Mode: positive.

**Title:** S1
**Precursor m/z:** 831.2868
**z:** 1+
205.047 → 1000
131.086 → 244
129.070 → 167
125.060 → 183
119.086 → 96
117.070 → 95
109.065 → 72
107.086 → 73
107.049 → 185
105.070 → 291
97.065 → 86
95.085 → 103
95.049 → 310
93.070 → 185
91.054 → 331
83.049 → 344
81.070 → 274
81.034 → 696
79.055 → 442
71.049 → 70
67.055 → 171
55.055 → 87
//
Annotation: By mass alone: 131.086 C10H11+, 129.070 C10H9+, 125.060 C7H9O2+, 119.086 C9H11+, 117.070 C9H9+, 109.065 C7H9O+, 107.086 C8H11+, 107.049 C7H7O+, 105.070 C8H9+, 97.065 C6H9O+, 95.085 C7H11+, 95.049 C6H7O+, 93.070 C7H9+, 91.054 C7H7+, 83.049 C5H7O+, 81.070 C6H9+, 81.034 C5H5O+, 79.055 C6H7+, 71.049 C4H7O+, 67.055 C5H7+, 55.055 C4H7+. Formula: undetermined. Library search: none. Retention time: 4.2 min.

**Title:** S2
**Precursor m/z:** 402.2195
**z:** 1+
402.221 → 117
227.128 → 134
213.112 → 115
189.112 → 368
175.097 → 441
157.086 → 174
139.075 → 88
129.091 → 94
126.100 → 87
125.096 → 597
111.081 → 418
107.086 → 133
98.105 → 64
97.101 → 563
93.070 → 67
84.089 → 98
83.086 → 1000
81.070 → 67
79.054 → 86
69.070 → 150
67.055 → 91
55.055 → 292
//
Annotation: By mass alone: 157.086 C8H13O3+, 129.091 C7H13O2+, 111.081 C7H11O+, 107.086 C8H11+, 97.101 C7H13+, 93.070 C7H9+, 83.086 C6H11+, 81.070 C6H9+, 79.054 C6H7+, 69.070 C5H9+, 67.055 C5H7+, 55.055 C4H7+. Formula: undetermined. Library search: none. Retention time: 4.3 min.

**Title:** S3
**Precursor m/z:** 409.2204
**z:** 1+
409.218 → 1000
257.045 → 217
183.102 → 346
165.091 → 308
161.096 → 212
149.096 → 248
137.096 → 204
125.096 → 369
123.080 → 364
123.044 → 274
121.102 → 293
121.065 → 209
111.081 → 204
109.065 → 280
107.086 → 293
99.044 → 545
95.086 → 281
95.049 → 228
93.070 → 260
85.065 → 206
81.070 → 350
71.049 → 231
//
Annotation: Likely formula C20H34O7 ([M+Na]+, ion C20H34NaO7+). Retention time: 4.3 min.
Peak assignments: 409.218 C20H34NaO7+ precursor | 183.102 C10H15O3+ | 165.091 C10H13O2+ | 161.096 C11H13O+ | 149.096 C10H13O+ | 137.096 C9H13O+ | 123.080 C8H11O+ | 123.044 C7H7O2+ | 121.065 C8H9O+ | 111.081 C7H11O+ | 109.065 C7H9O+ | 107.086 C8H11+ | 99.044 C5H7O2+ | 95.086 C7H11+ | 95.049 C6H7O+ | 93.070 C7H9+ | 85.065 C5H9O+ | 81.070 C6H9+ | 71.049 C4H7O+

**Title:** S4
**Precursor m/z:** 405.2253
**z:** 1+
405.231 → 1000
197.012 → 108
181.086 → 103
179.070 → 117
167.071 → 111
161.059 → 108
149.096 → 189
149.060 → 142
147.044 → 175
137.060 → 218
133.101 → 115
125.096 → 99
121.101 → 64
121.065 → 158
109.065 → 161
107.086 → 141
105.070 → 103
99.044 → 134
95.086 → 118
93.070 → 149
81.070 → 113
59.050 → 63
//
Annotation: By mass alone: 167.071 C9H11O3+, 149.096 C10H13O+, 133.101 C10H13+, 121.065 C8H9O+, 109.065 C7H9O+, 107.086 C8H11+, 105.070 C8H9+, 99.044 C5H7O2+, 95.086 C7H11+, 93.070 C7H9+, 81.070 C6H9+, 59.050 C3H7O+. Candidate ion formulas, none certain: C23H33O6+ (95% of fragment height). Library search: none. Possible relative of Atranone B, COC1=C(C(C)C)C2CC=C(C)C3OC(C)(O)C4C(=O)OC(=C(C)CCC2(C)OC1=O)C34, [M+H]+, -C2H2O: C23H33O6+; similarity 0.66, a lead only. Retention time: 4.3 min.

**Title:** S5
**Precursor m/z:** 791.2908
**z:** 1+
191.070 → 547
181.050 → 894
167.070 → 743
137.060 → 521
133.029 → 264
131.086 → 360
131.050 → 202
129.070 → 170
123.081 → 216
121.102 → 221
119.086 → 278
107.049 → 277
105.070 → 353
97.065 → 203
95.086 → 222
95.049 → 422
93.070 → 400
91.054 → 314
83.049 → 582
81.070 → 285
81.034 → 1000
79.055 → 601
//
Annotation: By mass alone: 131.086 C10H11+, 129.070 C10H9+, 123.081 C8H11O+, 119.086 C9H11+, 107.049 C7H7O+, 105.070 C8H9+, 97.065 C6H9O+, 95.086 C7H11+, 95.049 C6H7O+, 93.070 C7H9+, 91.054 C7H7+, 83.049 C5H7O+, 81.070 C6H9+, 81.034 C5H5O+, 79.055 C6H7+. Formula: undetermined. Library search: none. Retention time: 4.3 min.

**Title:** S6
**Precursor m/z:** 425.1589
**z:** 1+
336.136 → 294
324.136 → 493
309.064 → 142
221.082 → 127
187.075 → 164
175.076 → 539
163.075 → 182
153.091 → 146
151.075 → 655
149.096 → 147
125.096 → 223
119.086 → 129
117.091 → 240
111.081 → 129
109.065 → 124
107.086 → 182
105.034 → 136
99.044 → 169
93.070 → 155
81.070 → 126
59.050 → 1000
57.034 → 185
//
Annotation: Candidate ion formulas, none certain: C24H25O7+ (96% of fragment height); C16H29N2O9S+ (100% of fragment height). Under C24H25O7+: peaks explained: 221.082 C12H13O4+, 187.075 C12H11O2+, 175.076 C11H11O2+, 163.075 C10H11O2+, 153.091 C9H13O2+, 151.075 C9H11O2+, 149.096 C10H13O+, 119.086 C9H11+, 117.091 C6H13O2+, 111.081 C7H11O+, 109.065 C7H9O+, 107.086 C8H11+, 105.034 C7H5O+, 99.044 C5H7O2+, 93.070 C7H9+, 81.070 C6H9+, 59.050 C3H7O+, 57.034 C3H5O+. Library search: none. Retention time: 4.3 min.

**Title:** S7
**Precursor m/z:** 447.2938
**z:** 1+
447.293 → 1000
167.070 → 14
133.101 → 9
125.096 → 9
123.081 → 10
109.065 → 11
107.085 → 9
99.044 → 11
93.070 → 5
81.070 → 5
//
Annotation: [M+Na]+ of C21H44O8; best candidate, uncertain: PPG (7), CC(O)COC(C)COC(C)COC(C)COC(C)COC(C)COC(C)CO. Class: Organooxygen compounds. Another ion of the same compound would help confirm this. Retention time: 4.2 min.
Peak assignments: 447.293 C21H44NaO8+ precursor | 167.070 C9H11O3+ | 133.101 C10H13+ | 123.081 C8H11O+ | 109.065 C7H9O+ | 107.085 C8H11+ | 99.044 C5H7O2+ | 93.070 C7H9+ | 81.070 C6H9+

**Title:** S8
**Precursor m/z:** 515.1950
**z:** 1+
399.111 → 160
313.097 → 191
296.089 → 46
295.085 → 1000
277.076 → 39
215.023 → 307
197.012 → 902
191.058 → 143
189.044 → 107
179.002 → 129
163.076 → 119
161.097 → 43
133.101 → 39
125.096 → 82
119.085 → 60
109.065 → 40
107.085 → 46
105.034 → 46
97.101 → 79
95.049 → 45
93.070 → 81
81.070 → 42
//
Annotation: By mass alone: 119.085 C9H11+, 97.101 C7H13+, 93.070 C7H9+. Formula: undetermined. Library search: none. Retention time: 4.3 min.

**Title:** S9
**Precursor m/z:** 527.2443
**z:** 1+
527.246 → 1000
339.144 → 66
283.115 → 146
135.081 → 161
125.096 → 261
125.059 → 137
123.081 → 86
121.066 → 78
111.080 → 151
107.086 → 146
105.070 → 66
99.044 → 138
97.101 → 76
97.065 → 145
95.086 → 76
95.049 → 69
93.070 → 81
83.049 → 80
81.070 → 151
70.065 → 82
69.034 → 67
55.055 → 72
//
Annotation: By mass alone: 135.081 C9H11O+, 123.081 C8H11O+, 111.080 C7H11O+, 107.086 C8H11+, 105.070 C8H9+, 99.044 C5H7O2+, 97.101 C7H13+, 97.065 C6H9O+, 95.086 C7H11+, 95.049 C6H7O+, 93.070 C7H9+, 83.049 C5H7O+, 81.070 C6H9+, 70.065 C4H8N+, 69.034 C4H5O+, 55.055 C4H7+. Formula: undetermined. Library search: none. Retention time: 4.4 min.

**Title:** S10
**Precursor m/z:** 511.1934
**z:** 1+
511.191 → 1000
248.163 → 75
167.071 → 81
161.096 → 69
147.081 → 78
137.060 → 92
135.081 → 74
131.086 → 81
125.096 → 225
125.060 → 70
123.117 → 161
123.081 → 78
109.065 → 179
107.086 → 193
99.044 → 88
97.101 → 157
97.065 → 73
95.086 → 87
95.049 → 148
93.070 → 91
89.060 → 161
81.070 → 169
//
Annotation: By mass alone: 167.071 C9H11O3+, 135.081 C9H11O+, 131.086 C10H11+, 125.060 C7H9O2+, 123.117 C9H15+, 123.081 C8H11O+, 109.065 C7H9O+, 107.086 C8H11+, 99.044 C5H7O2+, 97.101 C7H13+, 97.065 C6H9O+, 95.086 C7H11+, 95.049 C6H7O+, 93.070 C7H9+, 89.060 C4H9O2+, 81.070 C6H9+. Formula: undetermined. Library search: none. Retention time: 4.2 min.

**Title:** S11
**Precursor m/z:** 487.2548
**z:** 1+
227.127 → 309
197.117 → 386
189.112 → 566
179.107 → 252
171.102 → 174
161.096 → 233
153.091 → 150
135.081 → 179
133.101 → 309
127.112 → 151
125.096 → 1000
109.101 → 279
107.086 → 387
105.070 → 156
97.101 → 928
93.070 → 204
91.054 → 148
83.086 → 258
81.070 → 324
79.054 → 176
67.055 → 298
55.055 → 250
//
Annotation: By mass alone: 171.102 C9H15O3+, 135.081 C9H11O+, 133.101 C10H13+, 127.112 C8H15O+, 109.101 C8H13+, 107.086 C8H11+, 105.070 C8H9+, 97.101 C7H13+, 93.070 C7H9+, 91.054 C7H7+, 83.086 C6H11+, 81.070 C6H9+, 79.054 C6H7+, 67.055 C5H7+, 55.055 C4H7+. Candidate ion formulas, none certain: C24H39O10+ (100% of fragment height). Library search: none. Retention time: 4.4 min.

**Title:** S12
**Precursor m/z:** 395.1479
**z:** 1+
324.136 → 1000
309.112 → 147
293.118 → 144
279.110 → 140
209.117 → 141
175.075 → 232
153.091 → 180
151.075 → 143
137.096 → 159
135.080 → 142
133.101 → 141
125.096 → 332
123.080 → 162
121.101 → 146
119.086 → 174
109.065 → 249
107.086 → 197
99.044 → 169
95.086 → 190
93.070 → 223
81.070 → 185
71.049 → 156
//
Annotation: Candidate ion formulas, none certain: C23H23O6+ (100% of fragment height); C15H27N2O8S+ (100% of fragment height). Under C23H23O6+: assigned ions: 309.112 C19H17O4+, 293.118 C19H17O3+, 209.117 C12H17O3+, 175.075 C11H11O2+, 153.091 C9H13O2+, 151.075 C9H11O2+, 137.096 C9H13O+, 135.080 C9H11O+, 133.101 C10H13+, 123.080 C8H11O+, 119.086 C9H11+, 109.065 C7H9O+, 107.086 C8H11+, 99.044 C5H7O2+, 95.086 C7H11+, 93.070 C7H9+, 81.070 C6H9+, 71.049 C4H7O+. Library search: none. Retention time: 4.3 min.

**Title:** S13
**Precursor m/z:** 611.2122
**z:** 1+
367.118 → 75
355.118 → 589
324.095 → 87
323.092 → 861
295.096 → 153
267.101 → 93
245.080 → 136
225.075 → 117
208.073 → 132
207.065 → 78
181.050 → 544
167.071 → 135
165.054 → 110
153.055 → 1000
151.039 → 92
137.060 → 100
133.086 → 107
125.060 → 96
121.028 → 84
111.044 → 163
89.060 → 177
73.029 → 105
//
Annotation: Likely formula C32H34O12 ([M+H]+, ion C32H35O12+). Retention time: 4.3 min.
Peak assignments: 367.118 C21H19O6+ | 355.118 C20H19O6+ | 323.092 C19H15O5+ | 295.096 C18H15O4+ | 267.101 C17H15O3+ | 245.080 C14H13O4+ | 225.075 C11H13O5+ | 208.073 C11H12O4+• | 207.065 C11H11O4+ | 181.050 C9H9O4+ | 167.071 C9H11O3+ | 165.054 C9H9O3+ | 153.055 C8H9O3+ | 151.039 C8H7O3+ | 137.060 C8H9O2+ | 133.086 C6H13O3+ | 125.060 C7H9O2+ | 121.028 C7H5O2+ | 111.044 C6H7O2+ | 89.060 C4H9O2+ | 73.029 C3H5O2+

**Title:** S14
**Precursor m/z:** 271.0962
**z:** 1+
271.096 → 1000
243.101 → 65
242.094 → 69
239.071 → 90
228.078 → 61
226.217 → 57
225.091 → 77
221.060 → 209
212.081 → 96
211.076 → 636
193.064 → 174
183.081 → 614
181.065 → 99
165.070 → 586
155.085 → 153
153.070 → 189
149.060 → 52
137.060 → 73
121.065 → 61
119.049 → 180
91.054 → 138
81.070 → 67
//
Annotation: [M+H]+ of C16H14O4; a weak lead is COc1cc(C=Cc2ccc(O)c(C=O)c2)ccc1O or something close to it. Class: Stilbenes. Retention time: 4.2 min.
Candidates for C16H14O4 [M+H]+, with the chance of each: COc1cc(C=Cc2ccc(O)c(C=O)c2)ccc1O: 0.12 | COc1cc(C=Cc2ccc(O)cc2)cc(C=O)c1O (in silico): 0.05 | not listed: 0.83
Peak assignments: 271.096 C16H15O4+ precursor | 243.101 C15H15O3+ (CO lost) | 242.094 C15H14O3+• | 239.071 C15H11O3+ (CH4O lost) | 225.091 C15H13O2+ (CH2O2 lost) | 221.060 C15H9O2+ (CH6O2 lost) | 211.076 C14H11O2+ (C2H4O2 lost) | 193.064 C14H9O+ (C2H6O3 lost) | 183.081 C13H11O+ (C3H4O3 lost) | 181.065 C13H9O+ (C3H6O3 lost) | 165.070 C13H9+ (C3H6O4 lost) | 155.085 C12H11+ (C4H4O4 lost) | 153.070 C12H9+ (C4H6O4 lost) | 149.060 C9H9O2+ (C7H6O2 lost) | 137.060 C8H9O2+ (C8H6O2 lost) | 121.065 C8H9O+ (C8H6O3 lost) | 119.049 C8H7O+ (C8H8O3 lost) | 91.054 C7H7+ (C9H8O4 lost) | 81.070 C6H9+ (C10H6O4 lost)

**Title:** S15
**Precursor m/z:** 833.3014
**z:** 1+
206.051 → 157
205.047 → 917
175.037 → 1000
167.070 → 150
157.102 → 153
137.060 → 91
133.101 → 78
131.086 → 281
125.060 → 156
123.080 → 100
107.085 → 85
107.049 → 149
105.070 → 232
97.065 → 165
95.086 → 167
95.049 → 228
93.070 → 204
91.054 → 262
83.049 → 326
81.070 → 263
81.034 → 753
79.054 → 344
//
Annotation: By mass alone: 157.102 C12H13+, 133.101 C10H13+, 131.086 C10H11+, 125.060 C7H9O2+, 123.080 C8H11O+, 107.085 C8H11+, 107.049 C7H7O+, 105.070 C8H9+, 97.065 C6H9O+, 95.086 C7H11+, 95.049 C6H7O+, 93.070 C7H9+, 91.054 C7H7+, 83.049 C5H7O+, 81.070 C6H9+, 81.034 C5H5O+, 79.054 C6H7+. Formula: undetermined. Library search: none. Retention time: 4.2 min.

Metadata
MS platform: Q Exactive
Study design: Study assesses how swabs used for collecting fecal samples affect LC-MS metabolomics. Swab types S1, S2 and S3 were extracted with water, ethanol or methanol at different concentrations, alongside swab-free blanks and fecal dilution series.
Method: C18 RP-UHPLC Q Exactive positive
Run type: blank
Dataset: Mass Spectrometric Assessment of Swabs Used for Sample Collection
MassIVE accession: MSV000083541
